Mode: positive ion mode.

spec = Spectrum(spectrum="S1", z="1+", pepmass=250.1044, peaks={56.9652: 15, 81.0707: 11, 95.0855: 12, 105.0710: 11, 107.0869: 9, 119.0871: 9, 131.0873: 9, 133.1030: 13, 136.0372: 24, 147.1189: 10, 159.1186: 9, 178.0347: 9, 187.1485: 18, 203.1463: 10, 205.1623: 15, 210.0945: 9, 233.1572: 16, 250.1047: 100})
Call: C11H17NNaO4+; most likely C11H17NO4 as [M+Na]+. No structure assigned. It comes off at 2.8 min.

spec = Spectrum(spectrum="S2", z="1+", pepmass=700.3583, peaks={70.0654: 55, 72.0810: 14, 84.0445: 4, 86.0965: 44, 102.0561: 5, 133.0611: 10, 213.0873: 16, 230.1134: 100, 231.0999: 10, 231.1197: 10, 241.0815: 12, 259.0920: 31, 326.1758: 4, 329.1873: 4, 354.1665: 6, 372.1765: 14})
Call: By mass alone: 102.0561 C4H8NO2+, 86.0965 C5H12N+, 72.0810 C4H10N+, 70.0654 C4H8N+. Possible markers: 86.0965 (leucine or isoleucine immonium), 70.0654 (proline immonium). No formula scored well. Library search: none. It comes off at 2.0 min.

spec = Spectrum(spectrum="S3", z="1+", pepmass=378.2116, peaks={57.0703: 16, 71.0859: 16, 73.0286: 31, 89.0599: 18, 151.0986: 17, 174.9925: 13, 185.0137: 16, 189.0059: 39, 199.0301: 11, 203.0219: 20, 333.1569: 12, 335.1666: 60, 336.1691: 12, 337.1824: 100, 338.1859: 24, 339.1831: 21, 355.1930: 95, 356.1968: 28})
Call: Reads as metal adduct ion. Estimated probability 0.51. It comes off at 5.8 min.

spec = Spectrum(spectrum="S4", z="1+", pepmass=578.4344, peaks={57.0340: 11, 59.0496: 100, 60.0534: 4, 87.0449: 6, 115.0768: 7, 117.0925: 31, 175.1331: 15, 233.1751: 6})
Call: By mass alone: 87.0449 C4H7O2+, 59.0496 C3H7O+, 57.0340 C3H5O+. No formula scored well. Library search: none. It comes off at 5.7 min.

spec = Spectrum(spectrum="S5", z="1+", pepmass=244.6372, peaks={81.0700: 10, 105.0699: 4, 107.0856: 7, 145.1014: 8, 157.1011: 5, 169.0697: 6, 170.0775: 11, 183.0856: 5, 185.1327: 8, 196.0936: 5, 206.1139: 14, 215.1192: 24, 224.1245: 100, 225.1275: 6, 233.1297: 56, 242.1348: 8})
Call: No formula scored well. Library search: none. It comes off at 4.3 min.

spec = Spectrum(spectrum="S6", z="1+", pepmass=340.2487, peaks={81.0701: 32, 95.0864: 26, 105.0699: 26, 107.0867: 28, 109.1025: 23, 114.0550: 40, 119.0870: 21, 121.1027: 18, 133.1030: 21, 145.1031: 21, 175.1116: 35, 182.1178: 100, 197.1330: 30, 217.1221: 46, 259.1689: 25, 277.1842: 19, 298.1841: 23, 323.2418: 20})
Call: Best ion formula, uncertain: C19H34NO4+. Another ion of the same compound would help confirm this. It comes off at 3.6 min.

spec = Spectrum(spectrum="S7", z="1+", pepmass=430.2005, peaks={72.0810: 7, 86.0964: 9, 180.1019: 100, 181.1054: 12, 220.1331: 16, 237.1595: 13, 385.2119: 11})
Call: By mass alone: 86.0964 C5H12N+, 72.0810 C4H10N+. Ranked ion formulas (unconfirmed): C19H32N3O6S+ 0.12. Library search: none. It comes off at 2.9 min.

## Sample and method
Organism: Mus musculus
MS platform: Q-Exactive
Preparation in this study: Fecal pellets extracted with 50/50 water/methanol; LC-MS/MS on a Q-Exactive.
Medium: high-fat diet
Extract: 50/50 water/methanol
Setting: In chamber
Material: feces
Latitude and longitude as deposited: 32.84 N, 117.26 W
Dose: 8 weeks
Time: collection 6
Genotype: LDLR knockout
Treatment: intermittent hypoxia (IHH)
Cage: 2
Dataset: Mouse Fecal Metabolites
Repository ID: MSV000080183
